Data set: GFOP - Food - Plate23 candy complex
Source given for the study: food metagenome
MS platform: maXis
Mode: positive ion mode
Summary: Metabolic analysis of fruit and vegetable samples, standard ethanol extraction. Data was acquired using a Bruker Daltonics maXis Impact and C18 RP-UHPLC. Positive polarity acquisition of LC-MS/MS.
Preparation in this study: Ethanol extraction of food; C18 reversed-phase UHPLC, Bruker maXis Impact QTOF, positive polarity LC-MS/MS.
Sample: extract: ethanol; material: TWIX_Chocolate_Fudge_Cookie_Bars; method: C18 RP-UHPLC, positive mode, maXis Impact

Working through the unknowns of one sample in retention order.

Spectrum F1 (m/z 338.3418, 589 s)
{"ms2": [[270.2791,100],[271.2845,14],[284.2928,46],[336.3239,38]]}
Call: Ion formula probably C22H44NO+. Confidence 0.90.
Assigned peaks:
270.2791: C17H36NO+ (loss of C5H8)

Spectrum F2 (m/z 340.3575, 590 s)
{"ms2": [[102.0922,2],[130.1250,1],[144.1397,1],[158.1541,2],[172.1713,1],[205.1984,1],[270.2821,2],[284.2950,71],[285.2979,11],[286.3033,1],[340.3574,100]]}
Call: [M+H]+ of C22H45NO; a weak lead is N-butyloctadecanamide, CCCCCCCCCCCCCCCCCC(=O)NCCCC or something close to it. Confidence 0.51.
Assigned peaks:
284.2950: C18H38NO+ (loss of C4H8)
340.3574: C22H46NO+ precursor
Ranked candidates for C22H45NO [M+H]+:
N-butyloctadecanamide, CCCCCCCCCCCCCCCCCC(=O)NCCCC (0.13)
none of these (0.87)

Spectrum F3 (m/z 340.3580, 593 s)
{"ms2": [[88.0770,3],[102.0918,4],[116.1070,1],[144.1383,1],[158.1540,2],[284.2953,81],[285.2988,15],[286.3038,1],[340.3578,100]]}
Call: [M+H]+ of C22H45NO; a weak lead is N-butyloctadecanamide, CCCCCCCCCCCCCCCCCC(=O)NCCCC or something close to it. Confidence 0.51.
Assigned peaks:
102.0918: C5H12NO+
284.2953: C18H38NO+ (loss of C4H8)
340.3578: C22H46NO+ precursor
Ranked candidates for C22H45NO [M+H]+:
N-butyloctadecanamide, CCCCCCCCCCCCCCCCCC(=O)NCCCC (0.13)
none of these (0.87)

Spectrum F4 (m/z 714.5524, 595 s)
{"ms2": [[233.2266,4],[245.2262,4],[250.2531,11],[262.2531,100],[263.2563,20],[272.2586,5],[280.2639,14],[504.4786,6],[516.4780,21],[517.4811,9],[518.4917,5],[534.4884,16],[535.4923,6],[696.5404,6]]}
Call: A weak lead: HexCer 34:2;O3, C40H75NO9, [M+H]+. Confidence 0.53.
Assigned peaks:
250.2531: C17H32N+
262.2531: C18H32N+
272.2586: C16H34NO2+
280.2639: C18H34NO+
504.4786: C33H62NO2+
516.4780: C34H62NO2+
534.4884: C34H64NO3+

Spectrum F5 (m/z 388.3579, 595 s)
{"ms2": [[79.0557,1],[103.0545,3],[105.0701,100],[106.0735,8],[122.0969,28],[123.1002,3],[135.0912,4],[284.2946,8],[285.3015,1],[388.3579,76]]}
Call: [M+H]+ of C26H45NO; a weak lead is N-(2-phenylethyl)octadecanamide, CCCCCCCCCCCCCCCCCC(=O)NCCc1ccccc1 or something close to it. This structure is predicted, not taken from a compound database. Likely class: Fatty Acyls. Confidence 0.68.
Assigned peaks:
105.0701: C8H9+
122.0969: C8H12N+
388.3579: C26H46NO+ precursor
Ranked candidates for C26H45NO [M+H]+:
N-(2-phenylethyl)octadecanamide, CCCCCCCCCCCCCCCCCC(=O)NCCc1ccccc1 (in silico) (0.68)
none of these (0.32)

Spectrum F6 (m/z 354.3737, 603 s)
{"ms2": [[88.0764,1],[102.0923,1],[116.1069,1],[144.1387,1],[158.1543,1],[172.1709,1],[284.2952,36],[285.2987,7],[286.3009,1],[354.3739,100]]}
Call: Likely formula C23H47NO ([M+H]+, ion C23H48NO+). Likely class: Fatty Acyls. Confidence 1.00.
Assigned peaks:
284.2952: C18H38NO+ (loss of C5H10)
354.3739: C23H48NO+ precursor
Ranked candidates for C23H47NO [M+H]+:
amylamine-C18:0, CCCCCCCCCCCCCCCCCC(=O)NCCCCC (0.30)
N-(3-methylbutyl)octadecanamide, CCCCCCCCCCCCCCCCCC(=O)NCCC(C)C (0.14)
CCCCCNC(=O)CCCCCCCCCCCCCCC(C)C (in silico) (0.05)
CCCCCCCCCCCCCCCCCC(=O)NCC(C)CC (in silico) (0.04)
none of these (0.47)

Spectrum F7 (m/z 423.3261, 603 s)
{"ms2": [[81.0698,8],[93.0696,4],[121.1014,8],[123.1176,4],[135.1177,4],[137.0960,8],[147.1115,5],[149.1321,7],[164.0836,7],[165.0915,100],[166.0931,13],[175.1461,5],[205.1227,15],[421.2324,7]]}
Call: Ion formula probably C29H43O2+. Likely class: Prenol lipids. Confidence 0.69.
Assigned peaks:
81.0698: C6H9+
93.0696: C7H9+
121.1014: C9H13+
123.1176: C9H15+
135.1177: C10H15+
137.0960: C9H13O+
149.1321: C11H17+
165.0915: C10H13O2+
205.1227: C13H17O2+
Ranked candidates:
Vatiquinone, CC(C)=CCCC(C)=CCCC(C)=CCCC(C)(O)CCC1=C(C)C(=O)C(C)=C(C)C1=O as [M+H-H2O]+ (0.07)
CC(C=CC1C(C)CCCC1(C)C)=CC=CC1(C)CCc2c(C)c(O)c(C)c(C)c2O1 as [M+H]+ (0.06)
CC(C)=CCCC(C)=CCCC(C)=CC=CC1(C)CCc2c(C)c(O)c(C)c(C)c2O1 as [M+H]+ (in silico) (0.04)
none of these (0.83)

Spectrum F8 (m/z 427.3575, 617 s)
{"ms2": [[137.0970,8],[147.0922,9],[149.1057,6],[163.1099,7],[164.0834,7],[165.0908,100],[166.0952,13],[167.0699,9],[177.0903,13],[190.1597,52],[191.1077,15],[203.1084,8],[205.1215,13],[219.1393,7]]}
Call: Likely formula C29H46O2 ([M+H]+, ion C29H47O2+). Likely class: Prenol lipids. Confidence 0.80.
Assigned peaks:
137.0970: C9H13O+
165.0908: C10H13O2+
191.1077: C12H15O2+
219.1393: C14H19O2+
Ranked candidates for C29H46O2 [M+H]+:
CC(C)=CCCC(C)=CCCC(C)CCCC1(C)CCc2c(C)c(O)c(C)c(C)c2O1 (0.15)
C=CC(C(C)CCC=C(C)CCCC(C)C)C1(C)CCc2c(C)c(O)c(C)c(C)c2O1 (0.05)
Cc1c(C)c2c(c(C)c1O)CCC(C)(CCCC(C)CC=CC(C)C=CCC(C)C)O2 (0.04)
CC(C)=CCCC(C)CCCC(C)=CCCC1(C)CCc2c(C)c(O)c(C)c(C)c2O1 (in silico) (0.03)
none of these (0.73)

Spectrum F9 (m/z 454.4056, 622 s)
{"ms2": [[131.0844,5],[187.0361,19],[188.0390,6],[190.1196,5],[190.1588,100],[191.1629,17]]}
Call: Ion formula probably C31H52NO+. Confidence 0.53.
Assigned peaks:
190.1588: C13H20N+
Ranked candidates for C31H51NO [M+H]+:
CCCCCCCCC=CCCCCCCCC(=O)NC(=Cc1ccccc1)CCCCC (in silico) (0.10)
none of these (0.90)

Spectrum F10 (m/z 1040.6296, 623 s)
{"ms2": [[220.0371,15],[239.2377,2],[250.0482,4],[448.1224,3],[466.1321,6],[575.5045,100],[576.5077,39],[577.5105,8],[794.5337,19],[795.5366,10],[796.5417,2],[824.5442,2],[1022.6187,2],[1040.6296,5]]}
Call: Likely formula C51H94NO18P ([M+H]+, ion C51H95NO18P+). Confidence 0.82.
Assigned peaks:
220.0371: C7H11NO5P+
250.0482: C8H13NO6P+
466.1321: C14H29NO14P+
575.5045: C37H67O4+
1040.6296: C51H95NO18P+ precursor

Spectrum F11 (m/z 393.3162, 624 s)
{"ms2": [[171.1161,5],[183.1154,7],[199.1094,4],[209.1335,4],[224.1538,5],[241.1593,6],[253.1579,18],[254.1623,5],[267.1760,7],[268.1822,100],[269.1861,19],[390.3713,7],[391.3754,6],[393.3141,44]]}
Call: Candidate ion formulas, none certain: C28H41O+, score 0.90. If C28H41O+: fragment formulas: 267.1760 C19H23O+, 241.1593 C17H21O+, 209.1335 C16H17+.

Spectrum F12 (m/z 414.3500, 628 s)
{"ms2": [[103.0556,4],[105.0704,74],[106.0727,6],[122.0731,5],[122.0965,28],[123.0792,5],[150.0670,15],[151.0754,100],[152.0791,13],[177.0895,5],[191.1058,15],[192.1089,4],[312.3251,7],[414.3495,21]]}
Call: Candidate ion formulas, none certain: C24H49NO2P+, score 0.31. Fragments with one fitting formula: 122.0965 C8H12N+, 105.0704 C8H9+.

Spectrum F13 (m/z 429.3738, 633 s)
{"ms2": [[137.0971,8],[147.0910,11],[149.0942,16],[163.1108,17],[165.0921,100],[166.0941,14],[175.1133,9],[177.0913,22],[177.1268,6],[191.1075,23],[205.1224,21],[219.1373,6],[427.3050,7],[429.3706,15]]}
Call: The ion is C29H49O2+. Likely class: Prenol lipids. A better scan would help confirm this. Confidence 0.96.
Assigned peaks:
137.0971: C9H13O+
165.0921: C10H13O2+
177.0913: C11H13O2+
191.1075: C12H15O2+
205.1224: C13H17O2+
429.3706: C29H49O2+ precursor
Ranked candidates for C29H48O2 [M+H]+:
Cc1c(C)c2c(c(C)c1O)CCC(C)(C=CCC(C)CCCC(C)CCCC(C)C)O2 (0.23)
none of these (0.77)

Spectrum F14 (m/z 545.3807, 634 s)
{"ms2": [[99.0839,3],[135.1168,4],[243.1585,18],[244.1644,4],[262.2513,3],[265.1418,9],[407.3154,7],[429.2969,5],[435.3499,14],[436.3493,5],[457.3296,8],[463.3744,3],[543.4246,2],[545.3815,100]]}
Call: The ion is C31H54NaO6+.

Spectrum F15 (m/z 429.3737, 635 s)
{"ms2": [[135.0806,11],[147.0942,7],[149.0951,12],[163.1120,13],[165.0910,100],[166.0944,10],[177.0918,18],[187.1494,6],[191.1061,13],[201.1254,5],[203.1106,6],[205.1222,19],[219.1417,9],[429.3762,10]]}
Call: Likely formula C29H48O2 ([M+H]+, ion C29H49O2+). Likely class: Prenol lipids. Confidence 0.71.
Assigned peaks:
135.0806: C9H11O+
163.1120: C11H15O+
165.0910: C10H13O2+
177.0918: C11H13O2+
187.1494: C14H19+
205.1222: C13H17O2+
429.3762: C29H49O2+ precursor
Ranked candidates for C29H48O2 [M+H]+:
C=C(C)CCCC(C)CCCC(C)CCCC1(C)CCc2c(C)c(O)c(C)c(C)c2O1 (0.30)
C=C(C)C(CCC(C)CCCC(C)C)CCC1(C)CCc2c(C)c(O)c(C)c(C)c2O1 (0.03)
none of these (0.67)

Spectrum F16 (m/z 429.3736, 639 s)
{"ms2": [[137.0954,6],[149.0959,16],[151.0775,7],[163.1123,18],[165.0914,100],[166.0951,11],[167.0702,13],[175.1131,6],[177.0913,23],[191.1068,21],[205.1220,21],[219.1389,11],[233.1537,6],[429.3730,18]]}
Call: Ion formula probably C29H49O2+. Confidence 0.58.
Assigned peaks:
149.0959: C10H13O+
163.1123: C11H15O+
165.0914: C10H13O2+
175.1131: C12H15O+
177.0913: C11H13O2+
191.1068: C12H15O2+
205.1220: C13H17O2+
219.1389: C14H19O2+
233.1537: C15H21O2+
429.3730: C29H49O2+ precursor
Ranked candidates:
Cc1c(C)c2c(c(C)c1O)C=CC(C)(CCCC(C)CCCC(C)CCCC(C)C)O2 as [M+H]+ (0.30)
Tocopherylquinone, CC1=C(C)C(=O)C(CCC(C)(O)CCCC(C)CCCC(C)CCCC(C)C)=C(C)C1=O as [M+H-H2O]+ (0.07)
none of these (0.63)

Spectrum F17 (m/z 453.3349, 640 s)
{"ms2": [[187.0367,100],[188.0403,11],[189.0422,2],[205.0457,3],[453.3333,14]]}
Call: Ion formula probably C28H46NaO3+. Confidence 0.58.
Assigned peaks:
187.0367: C9H8NaO3+
453.3333: C28H46NaO3+ precursor
Ranked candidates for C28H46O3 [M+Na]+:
Cc1c(O)cc2c(c1C=O)OC(C)(CCCC(C)CCCC(C)CCCC(C)C)CC2 (0.11)
Cc1cc(O)c(C=O)c2c1OC(C)(CCCC(C)CCCC(C)CCCC(C)C)CC2 (0.10)
CC(=O)c1c(O)ccc2c1OC(C)(CCCC(C)CCCC(C)CCCC(C)C)CC2 (0.06)
CC(=O)c1cc2c(cc1O)OC(C)(CCCC(C)CCCC(C)CCCC(C)C)CC2 (0.04)
none of these (0.69)

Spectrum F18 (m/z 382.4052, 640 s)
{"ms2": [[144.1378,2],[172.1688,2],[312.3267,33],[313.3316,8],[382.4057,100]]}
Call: Likely amylamine-C20:0, CCCCCCCCCCCCCCCCCCCC(=O)NCCCCC or a close isomer (C25H51NO, [M+H]+). Likely class: Fatty Acyls. Confidence 0.83.
Assigned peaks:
144.1378: C8H18NO+
312.3267: C20H42NO+ (loss of C5H10)
382.4057: C25H52NO+ precursor
Ranked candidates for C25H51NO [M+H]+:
amylamine-C20:0, CCCCCCCCCCCCCCCCCCCC(=O)NCCCCC (0.23)
CCCCCCCCCCCCCCCCCCCC(=O)NCC(C)CC (in silico) (0.05)
CCCCCCCCCCCCCCCCCCCC(=O)NCCC(C)C (in silico) (0.03)
none of these (0.69)

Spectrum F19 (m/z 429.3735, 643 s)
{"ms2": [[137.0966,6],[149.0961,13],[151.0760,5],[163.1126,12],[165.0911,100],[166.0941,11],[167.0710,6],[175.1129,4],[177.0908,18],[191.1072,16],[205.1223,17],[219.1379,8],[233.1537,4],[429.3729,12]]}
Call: Ion formula probably C29H49O2+. Confidence 0.58.
Assigned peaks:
137.0966: C9H13O+
149.0961: C10H13O+
151.0760: C9H11O2+
163.1126: C11H15O+
165.0911: C10H13O2+
177.0908: C11H13O2+
191.1072: C12H15O2+
205.1223: C13H17O2+
219.1379: C14H19O2+
429.3729: C29H49O2+ precursor
Ranked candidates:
Cc1c(C)c2c(c(C)c1O)C=CC(C)(CCCC(C)CCCC(C)CCCC(C)C)O2 as [M+H]+ (0.30)
Tocopherylquinone, CC1=C(C)C(=O)C(CCC(C)(O)CCCC(C)CCCC(C)CCCC(C)C)=C(C)C1=O as [M+H-H2O]+ (0.07)
none of these (0.63)

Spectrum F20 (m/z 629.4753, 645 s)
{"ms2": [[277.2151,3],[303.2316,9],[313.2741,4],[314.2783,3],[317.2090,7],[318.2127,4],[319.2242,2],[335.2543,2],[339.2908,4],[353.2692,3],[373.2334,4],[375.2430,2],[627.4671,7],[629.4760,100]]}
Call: Ion formula probably C37H66NaO6+.

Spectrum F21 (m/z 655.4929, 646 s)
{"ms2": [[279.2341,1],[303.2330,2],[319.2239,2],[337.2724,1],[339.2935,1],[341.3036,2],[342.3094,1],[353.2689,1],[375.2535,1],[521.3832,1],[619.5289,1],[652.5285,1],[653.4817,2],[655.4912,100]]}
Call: Ion formula probably C39H68NaO6+. A better scan would help confirm this.

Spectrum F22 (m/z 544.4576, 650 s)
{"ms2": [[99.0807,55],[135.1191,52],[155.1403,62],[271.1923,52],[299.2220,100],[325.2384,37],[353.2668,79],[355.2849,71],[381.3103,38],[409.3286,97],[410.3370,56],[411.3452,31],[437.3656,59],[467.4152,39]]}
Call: Likely formula C31H58O6 ([M+NH4]+, ion C31H62NO6+).

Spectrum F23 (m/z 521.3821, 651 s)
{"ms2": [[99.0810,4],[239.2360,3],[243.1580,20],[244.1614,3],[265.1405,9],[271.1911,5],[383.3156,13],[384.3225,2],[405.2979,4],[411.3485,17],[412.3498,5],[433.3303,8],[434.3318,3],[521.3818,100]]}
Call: Ion formula probably C29H54NaO6+.
Assigned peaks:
99.0810: C6H11O+
243.1580: C11H24NaO4+
271.1911: C15H27O4+
383.3156: C23H43O4+
405.2979: C23H42NaO4+
411.3485: C25H47O4+
433.3303: C25H46NaO4+ (loss of C4H8O2)
521.3818: C29H54NaO6+ precursor

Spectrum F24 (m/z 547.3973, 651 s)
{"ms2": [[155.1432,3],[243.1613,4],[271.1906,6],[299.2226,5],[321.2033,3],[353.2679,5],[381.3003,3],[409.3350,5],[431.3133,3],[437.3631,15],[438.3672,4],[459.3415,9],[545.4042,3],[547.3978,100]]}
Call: Ion formula probably C31H56NaO6+.
Assigned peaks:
155.1432: C10H19O+
271.1906: C15H27O4+
299.2226: C17H31O4+
353.2679: C19H38NaO4+
381.3003: C23H41O4+
431.3133: C25H44NaO4+
437.3631: C27H49O4+
547.3978: C31H56NaO6+ precursor

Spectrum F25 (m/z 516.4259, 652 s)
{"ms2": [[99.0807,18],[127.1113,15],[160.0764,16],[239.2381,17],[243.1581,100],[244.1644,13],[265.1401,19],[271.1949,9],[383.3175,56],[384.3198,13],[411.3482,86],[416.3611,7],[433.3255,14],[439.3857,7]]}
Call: The ion is C29H58NO6+. Likely class: Glycerolipids. Confidence 1.00.
Assigned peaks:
99.0807: C6H11O+
127.1113: C8H15O+
160.0764: C10H10NO+
239.2381: C16H31O+
383.3175: C23H43O4+
411.3482: C25H47O4+

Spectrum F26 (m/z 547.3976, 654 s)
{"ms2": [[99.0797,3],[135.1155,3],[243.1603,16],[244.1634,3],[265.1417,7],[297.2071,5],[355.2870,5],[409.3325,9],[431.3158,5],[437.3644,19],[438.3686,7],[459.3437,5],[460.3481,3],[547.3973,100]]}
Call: Ion formula probably C31H56NaO6+.
Assigned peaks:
243.1603: C13H23O4+
265.1417: C13H22NaO4+
297.2071: C17H29O4+
409.3325: C25H45O4+
431.3158: C25H44NaO4+
437.3644: C27H49O4+
547.3973: C31H56NaO6+ precursor

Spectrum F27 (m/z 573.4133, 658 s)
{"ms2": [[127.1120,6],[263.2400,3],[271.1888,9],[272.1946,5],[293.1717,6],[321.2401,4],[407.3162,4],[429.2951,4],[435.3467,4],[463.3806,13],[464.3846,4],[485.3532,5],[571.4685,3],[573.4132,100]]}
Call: Ion formula probably C33H58NaO6+.
Assigned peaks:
127.1120: C8H15O+
271.1888: C13H28NaO4+
321.2401: C18H34NaO3+
407.3162: C25H43O4+
463.3806: C29H51O4+
573.4132: C33H58NaO6+ precursor

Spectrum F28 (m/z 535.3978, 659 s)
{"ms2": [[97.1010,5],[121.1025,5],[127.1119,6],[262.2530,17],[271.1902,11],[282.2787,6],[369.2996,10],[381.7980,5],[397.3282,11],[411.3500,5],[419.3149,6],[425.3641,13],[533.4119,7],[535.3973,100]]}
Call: The ion is C30H56NaO6+. A better scan would help confirm this.

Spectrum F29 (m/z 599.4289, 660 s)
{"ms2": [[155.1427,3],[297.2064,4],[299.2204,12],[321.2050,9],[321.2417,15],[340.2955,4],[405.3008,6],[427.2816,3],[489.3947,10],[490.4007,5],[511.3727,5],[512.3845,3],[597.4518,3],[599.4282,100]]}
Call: Ion formula probably C35H60NaO6+.
Assigned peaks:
155.1427: C10H19O+
297.2064: C17H29O4+
299.2204: C15H32NaO4+
321.2050: C17H30NaO4+
321.2417: C18H34NaO3+
405.3008: C25H41O4+
489.3947: C31H53O4+
512.3845: C31H53NaO4+•
599.4282: C35H60NaO6+ precursor
